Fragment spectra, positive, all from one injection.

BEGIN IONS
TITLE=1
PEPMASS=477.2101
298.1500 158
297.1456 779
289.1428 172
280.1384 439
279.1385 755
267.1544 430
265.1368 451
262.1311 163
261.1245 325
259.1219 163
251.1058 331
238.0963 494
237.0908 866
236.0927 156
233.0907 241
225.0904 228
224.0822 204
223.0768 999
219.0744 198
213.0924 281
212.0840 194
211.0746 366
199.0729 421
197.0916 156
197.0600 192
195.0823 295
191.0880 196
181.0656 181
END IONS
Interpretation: The ion is C25H33O9+. This scan alone may not settle the call. Eluted at 3.6 min.

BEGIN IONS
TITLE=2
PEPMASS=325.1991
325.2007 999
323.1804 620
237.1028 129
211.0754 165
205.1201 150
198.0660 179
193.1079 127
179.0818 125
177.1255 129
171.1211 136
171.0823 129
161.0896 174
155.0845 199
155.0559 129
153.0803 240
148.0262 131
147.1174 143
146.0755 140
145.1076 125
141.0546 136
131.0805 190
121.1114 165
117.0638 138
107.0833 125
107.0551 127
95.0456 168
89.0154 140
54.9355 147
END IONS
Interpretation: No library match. No formula scored well. Fragments with one fitting formula: 147.1174 C11H15+, 145.1076 C5H13N4O+, 131.0805 C5H11N2O2+. Eluted at 3.6 min.

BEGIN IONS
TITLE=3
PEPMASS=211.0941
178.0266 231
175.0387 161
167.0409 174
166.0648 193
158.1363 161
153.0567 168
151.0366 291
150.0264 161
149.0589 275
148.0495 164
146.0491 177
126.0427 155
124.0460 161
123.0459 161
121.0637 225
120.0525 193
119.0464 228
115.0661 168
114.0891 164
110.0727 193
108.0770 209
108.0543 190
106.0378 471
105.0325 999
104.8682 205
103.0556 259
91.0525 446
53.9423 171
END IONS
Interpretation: Tentative composition C9H16NaO4+. The call may need more than this one scan. Eluted at 3.5 min.

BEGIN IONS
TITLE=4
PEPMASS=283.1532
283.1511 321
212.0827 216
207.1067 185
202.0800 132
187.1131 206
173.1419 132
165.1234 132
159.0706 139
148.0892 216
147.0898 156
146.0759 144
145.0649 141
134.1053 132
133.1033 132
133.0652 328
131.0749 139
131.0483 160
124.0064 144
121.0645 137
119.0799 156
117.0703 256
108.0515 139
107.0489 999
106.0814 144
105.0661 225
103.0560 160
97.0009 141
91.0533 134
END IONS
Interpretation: Ion C15H23O5+, likely [M+H]+ of C15H22O5; structure open. Some main peaks are unassigned, so the spectrum may be mixed. Eluted at 3.5 min.

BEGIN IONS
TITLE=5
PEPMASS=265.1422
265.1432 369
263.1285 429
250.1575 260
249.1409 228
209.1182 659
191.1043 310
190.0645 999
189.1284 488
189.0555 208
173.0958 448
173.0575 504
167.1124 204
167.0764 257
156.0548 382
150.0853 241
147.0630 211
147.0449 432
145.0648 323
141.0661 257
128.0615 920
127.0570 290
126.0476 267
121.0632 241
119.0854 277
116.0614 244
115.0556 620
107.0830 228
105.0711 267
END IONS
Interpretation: Tentative composition C15H21O4+. Some main peaks are unassigned, so the spectrum may be mixed. Eluted at 3.5 min.

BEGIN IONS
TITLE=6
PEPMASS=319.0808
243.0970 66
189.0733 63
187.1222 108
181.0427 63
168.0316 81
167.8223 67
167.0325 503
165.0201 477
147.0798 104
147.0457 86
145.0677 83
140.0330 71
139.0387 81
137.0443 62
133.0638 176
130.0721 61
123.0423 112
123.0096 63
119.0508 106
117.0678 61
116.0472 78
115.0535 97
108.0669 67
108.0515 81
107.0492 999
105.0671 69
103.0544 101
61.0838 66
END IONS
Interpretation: Tentative composition C16H15O7+. This scan alone may not settle the call. Estimated probability 0.80. Eluted at 3.5 min.
Annotated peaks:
- m/z 103.0544 C8H7+
- m/z 107.0492 C7H7O+
- m/z 115.0535 C9H7+
- m/z 133.0638 C9H9O+ (loss of C7H6O6)
- m/z 137.0443 C4H9O5+ (loss of C12H6O2)
- m/z 139.0387 C7H7O3+ (loss of C9H8O4)
- m/z 147.0798 C10H11O+ (loss of C6H4O6)

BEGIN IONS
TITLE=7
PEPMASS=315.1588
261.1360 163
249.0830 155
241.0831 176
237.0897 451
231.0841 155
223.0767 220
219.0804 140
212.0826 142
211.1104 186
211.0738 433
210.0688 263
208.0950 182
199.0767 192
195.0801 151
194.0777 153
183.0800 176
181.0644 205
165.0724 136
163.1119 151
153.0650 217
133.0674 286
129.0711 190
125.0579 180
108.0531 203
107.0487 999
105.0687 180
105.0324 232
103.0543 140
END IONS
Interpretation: Ion C19H23O4+, likely [M+H]+ of C19H22O4; structure open. Eluted at 3.6 min.

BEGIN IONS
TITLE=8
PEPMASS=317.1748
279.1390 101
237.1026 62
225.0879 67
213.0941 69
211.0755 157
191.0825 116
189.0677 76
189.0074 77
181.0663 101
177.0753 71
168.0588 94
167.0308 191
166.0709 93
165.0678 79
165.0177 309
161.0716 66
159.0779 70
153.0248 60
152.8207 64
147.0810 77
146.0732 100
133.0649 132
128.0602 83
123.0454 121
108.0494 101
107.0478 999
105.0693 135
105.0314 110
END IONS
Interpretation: Ion C19H25O4+, likely [M+H]+ of C19H24O4; structure open. Eluted at 3.5 min.

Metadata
Species named by the depositors: Homo sapiens
MS platform: maXis
Study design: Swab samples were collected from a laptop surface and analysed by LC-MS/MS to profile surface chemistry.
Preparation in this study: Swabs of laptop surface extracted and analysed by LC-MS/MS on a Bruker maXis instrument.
This injection: material: laptop surface swab; reinjection: yes; setting: laptop surface
Data set: laptop v3
